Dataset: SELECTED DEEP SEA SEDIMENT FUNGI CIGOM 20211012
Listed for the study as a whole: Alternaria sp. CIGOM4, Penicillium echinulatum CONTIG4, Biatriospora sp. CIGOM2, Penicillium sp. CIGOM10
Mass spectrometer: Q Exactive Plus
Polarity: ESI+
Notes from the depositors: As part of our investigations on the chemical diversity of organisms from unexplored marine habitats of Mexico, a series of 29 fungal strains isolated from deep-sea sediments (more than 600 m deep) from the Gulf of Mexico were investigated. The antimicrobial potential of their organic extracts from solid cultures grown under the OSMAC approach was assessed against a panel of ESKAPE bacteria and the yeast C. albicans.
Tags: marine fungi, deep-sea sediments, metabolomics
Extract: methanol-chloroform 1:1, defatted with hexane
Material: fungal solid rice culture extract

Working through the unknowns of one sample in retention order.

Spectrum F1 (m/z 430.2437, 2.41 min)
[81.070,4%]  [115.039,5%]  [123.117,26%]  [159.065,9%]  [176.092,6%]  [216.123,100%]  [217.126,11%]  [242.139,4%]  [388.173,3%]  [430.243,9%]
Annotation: [M+H]+ of C21H35NO8, probably COC(=O)CCC(=O)OCCN1C(C)(C)CC(OC(=O)CCC(=O)OC)CC1(C)C. Confidence 0.78.
Structure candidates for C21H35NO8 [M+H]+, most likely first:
- COC(=O)CCC(=O)OCCN1C(C)(C)CC(OC(=O)CCC(=O)OC)CC1(C)C (0.78)
- something else (0.22)

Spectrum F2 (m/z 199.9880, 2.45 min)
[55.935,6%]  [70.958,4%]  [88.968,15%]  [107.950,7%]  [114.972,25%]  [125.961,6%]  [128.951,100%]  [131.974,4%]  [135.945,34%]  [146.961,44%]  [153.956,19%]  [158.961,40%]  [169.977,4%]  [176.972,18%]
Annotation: Reads as inorganic or metal-containing ion. Confidence 0.80.

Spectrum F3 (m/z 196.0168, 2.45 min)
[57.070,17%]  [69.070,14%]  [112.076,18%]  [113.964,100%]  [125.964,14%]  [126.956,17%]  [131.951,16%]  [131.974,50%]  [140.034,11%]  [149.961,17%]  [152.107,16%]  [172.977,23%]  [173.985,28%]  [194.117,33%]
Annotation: Reads as inorganic or metal-containing ion. Confidence 0.65.

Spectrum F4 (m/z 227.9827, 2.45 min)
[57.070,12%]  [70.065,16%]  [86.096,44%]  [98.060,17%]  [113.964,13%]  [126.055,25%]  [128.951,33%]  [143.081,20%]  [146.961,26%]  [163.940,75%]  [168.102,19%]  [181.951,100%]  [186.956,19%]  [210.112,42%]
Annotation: Unassigned.

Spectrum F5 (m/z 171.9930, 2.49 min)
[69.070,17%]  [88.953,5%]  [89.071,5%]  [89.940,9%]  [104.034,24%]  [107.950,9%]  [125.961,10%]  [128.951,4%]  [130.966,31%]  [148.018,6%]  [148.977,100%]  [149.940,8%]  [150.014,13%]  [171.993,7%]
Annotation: Reads as inorganic or metal-containing ion. Confidence 0.80.

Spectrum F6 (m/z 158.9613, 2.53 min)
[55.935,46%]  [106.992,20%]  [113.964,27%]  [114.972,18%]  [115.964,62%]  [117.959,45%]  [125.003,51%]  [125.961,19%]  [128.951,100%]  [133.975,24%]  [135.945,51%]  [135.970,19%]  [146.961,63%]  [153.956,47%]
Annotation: Reads as inorganic or metal-containing ion. Confidence 0.80.

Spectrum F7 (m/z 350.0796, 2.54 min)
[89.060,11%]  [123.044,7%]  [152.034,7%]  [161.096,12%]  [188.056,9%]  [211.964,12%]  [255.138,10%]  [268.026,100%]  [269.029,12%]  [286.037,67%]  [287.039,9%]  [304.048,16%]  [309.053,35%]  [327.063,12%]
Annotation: Low-mass fragments fit 123.044 C7H7O2+, 89.060 C4H9O2+.

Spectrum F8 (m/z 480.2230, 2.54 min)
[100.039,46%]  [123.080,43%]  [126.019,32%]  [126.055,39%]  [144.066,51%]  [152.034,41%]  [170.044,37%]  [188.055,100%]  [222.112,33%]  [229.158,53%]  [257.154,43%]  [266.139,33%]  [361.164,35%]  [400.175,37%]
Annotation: Tentative composition C24H34NO9+. Confidence 0.59.

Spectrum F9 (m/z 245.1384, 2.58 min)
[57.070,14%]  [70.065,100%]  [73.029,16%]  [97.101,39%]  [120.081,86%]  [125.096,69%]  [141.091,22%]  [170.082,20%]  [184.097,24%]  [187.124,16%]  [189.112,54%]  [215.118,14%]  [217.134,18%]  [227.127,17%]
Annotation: Precursor loses H2O to 227.127. Low-mass fragments fit 170.082 C8H12NO3+, 141.091 C8H13O2+, 125.096 C8H13O+, 120.081 C8H10N+, 97.101 C7H13+, 73.029 C3H5O2+, 70.065 C4H8N+, 57.070 C4H9+.

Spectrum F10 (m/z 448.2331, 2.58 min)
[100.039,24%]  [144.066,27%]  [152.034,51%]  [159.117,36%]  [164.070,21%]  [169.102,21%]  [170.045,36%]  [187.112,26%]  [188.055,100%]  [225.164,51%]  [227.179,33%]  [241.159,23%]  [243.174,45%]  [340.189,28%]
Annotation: Tentative composition C24H34NO7+. Confidence 0.84.

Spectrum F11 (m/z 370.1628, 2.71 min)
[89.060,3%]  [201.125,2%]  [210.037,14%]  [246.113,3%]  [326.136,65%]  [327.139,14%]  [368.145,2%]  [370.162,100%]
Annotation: Fragment formulas: 326.136 C17H21NNaO4+, 210.037 C7H9NNaO5+. C19H25NNaO5+; most likely C19H25NO5 as [M+Na]+. No structure assigned. Confidence 0.86.
Structure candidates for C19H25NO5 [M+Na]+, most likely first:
- CC(O)C1NC(=O)C(=C(O)C2(C)C(C)C=CC3CC(O)C=CC32)C1=O (in silico) (0.05)
- CC1C=CC2CCCCC2C1c1cc(ONCCO)c(C=O)c(=O)o1 (0.05)
- something else (0.90)

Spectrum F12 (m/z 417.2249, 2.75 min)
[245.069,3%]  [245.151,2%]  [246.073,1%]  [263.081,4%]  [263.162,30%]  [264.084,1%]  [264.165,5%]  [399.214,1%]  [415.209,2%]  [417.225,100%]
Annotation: Fragment formulas: 399.214 C22H32NaO5+, 263.162 C14H24NaO3+, 245.151 C14H22NaO2+. C22H34NaO6+; most likely C22H34O6 as [M+Na]+. No structure assigned. Confidence 0.86.

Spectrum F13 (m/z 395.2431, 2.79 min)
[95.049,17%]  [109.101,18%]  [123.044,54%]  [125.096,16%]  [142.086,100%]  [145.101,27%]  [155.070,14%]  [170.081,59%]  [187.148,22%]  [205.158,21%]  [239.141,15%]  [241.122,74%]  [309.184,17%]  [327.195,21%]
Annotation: Tentative composition C22H35O6+. Another ion of the same compound would help confirm this. Confidence 0.73.

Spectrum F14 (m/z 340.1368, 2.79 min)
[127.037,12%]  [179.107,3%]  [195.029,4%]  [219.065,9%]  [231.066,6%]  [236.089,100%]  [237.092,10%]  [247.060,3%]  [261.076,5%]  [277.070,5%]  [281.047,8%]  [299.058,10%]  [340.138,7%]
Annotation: Tentative composition C14H23NNaO7+. Another ion of the same compound would help confirm this. Confidence 0.82.

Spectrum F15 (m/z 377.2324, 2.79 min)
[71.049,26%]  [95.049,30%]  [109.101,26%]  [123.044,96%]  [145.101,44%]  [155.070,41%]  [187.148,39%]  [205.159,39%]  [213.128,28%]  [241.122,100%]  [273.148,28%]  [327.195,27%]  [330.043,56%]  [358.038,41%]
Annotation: Fragments: 205.159 C14H21O+, 155.070 C8H11O3+, 145.101 C11H13+, 123.044 C7H7O2+. C22H33O5+; most likely C22H32O5 as [M+H]+. No structure assigned. Confidence 0.73.

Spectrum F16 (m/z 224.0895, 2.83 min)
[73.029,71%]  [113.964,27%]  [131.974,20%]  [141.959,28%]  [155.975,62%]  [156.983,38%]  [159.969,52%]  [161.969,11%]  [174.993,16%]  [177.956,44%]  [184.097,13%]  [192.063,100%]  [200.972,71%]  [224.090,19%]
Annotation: Composition C9H15NNaO4+; not identified further. Another ion of the same compound would help confirm this. Much of the strong signal is not assigned to this ion.

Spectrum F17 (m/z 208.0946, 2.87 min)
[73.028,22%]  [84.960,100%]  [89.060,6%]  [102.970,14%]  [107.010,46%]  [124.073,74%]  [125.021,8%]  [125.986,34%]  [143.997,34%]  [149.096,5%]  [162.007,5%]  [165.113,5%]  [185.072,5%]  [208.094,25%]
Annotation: Tentative composition C9H15NNaO3+. This spectrum alone may not be enough to confirm it. Much of the strong signal is not assigned to this ion.

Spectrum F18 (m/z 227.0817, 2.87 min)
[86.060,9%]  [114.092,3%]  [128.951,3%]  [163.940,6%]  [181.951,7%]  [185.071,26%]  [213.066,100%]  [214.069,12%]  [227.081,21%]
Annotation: Tentative composition C13H11N2O2+. This spectrum alone may not be enough to confirm it. Confidence 0.73.
Structure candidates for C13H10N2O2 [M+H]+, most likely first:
- methyl 9H-pyrido[3,4-b]indole-3-carboxylate, COC(=O)c1cc2c(cn1)[nH]c1ccccc12 (0.27)
- COC(=O)c1nccc2c1[nH]c1ccccc12 (0.14)
- something else (0.59)

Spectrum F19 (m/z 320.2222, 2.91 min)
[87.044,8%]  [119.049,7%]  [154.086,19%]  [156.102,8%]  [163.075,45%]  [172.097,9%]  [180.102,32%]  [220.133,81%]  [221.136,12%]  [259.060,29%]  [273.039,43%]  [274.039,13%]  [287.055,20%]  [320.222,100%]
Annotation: Main product ions: 220.133 C13H18NO2+, 163.075 C10H11O2+. Tentative composition C19H30NO3+. Confidence 0.76.

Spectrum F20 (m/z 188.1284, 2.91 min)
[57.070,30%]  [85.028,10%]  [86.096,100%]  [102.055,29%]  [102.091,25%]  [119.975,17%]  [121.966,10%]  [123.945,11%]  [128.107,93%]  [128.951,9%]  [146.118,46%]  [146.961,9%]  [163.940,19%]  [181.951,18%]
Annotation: Main product ions: 146.118 C7H16NO2+, 128.107 C7H14NO+, 86.096 C5H12N+, 57.070 C4H9+. C9H18NO3+; most likely C9H17NO3 as [M+H]+. No structure assigned. Confidence 0.85.
Structure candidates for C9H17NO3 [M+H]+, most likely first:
- methyl (2S)-2-acetamido-4-methylpentanoate, COC(=O)C(CC(C)C)NC(C)=O (0.19)
- methyl (2S,3S)-2-acetamido-3-methylpentanoate, CCC(C)C(NC(C)=O)C(=O)OC (0.11)
- something else (0.70)

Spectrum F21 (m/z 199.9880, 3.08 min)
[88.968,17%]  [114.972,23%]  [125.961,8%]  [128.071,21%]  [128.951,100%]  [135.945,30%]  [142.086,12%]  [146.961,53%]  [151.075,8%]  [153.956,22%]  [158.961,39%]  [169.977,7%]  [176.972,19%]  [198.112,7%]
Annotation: Reads as inorganic or metal-containing ion. Confidence 0.80.

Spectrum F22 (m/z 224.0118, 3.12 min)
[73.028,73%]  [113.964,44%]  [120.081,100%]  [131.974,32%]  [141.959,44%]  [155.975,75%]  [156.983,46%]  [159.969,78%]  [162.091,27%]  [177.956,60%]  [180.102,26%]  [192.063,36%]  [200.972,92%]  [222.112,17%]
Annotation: No confident match or formula.

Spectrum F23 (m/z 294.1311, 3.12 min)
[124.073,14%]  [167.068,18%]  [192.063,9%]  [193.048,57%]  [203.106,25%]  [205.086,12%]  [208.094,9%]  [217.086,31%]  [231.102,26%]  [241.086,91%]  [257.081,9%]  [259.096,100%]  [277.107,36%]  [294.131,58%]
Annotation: Composition C13H21NNaO5+; not identified further. Another ion of the same compound would help confirm this.

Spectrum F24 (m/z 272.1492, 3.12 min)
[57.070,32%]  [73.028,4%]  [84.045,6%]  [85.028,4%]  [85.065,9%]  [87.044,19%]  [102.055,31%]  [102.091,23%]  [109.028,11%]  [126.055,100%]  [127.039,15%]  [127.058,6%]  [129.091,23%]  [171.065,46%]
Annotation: Tentative composition C13H22NO5+. Confidence 0.77.

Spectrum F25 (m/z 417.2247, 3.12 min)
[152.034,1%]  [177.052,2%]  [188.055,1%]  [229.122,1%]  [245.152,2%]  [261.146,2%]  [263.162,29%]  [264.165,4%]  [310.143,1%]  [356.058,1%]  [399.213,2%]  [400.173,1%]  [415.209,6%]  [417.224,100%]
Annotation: Assigned ions: 263.162 C14H24NaO3+, 261.146 C14H22NaO3+. C22H34NaO6+; most likely C22H34O6 as [M+Na]+. No structure assigned. Confidence 0.83.

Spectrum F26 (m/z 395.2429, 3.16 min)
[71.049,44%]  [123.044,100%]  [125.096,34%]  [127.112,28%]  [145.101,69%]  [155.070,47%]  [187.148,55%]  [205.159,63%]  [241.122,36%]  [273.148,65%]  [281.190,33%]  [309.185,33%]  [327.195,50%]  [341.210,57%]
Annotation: C22H35O6+; most likely C22H34O6 as [M+H]+. No structure assigned. Confidence 0.74.

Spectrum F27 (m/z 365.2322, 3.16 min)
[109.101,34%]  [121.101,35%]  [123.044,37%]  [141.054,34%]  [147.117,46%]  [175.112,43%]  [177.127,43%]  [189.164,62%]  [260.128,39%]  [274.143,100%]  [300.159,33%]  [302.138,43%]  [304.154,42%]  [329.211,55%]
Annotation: Composition C21H33O5+; not identified further.

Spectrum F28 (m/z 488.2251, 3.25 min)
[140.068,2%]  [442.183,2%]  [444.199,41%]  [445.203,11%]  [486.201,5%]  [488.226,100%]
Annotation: Tentative composition C24H35NNaO8+. A better scan would help confirm this. Confidence 0.84.

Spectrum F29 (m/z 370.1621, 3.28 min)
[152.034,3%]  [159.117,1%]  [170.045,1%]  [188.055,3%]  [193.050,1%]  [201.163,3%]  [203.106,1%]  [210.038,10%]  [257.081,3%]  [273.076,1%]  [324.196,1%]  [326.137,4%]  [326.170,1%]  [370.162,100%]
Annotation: Tentative composition C19H25NNaO5+. Confidence 0.82.
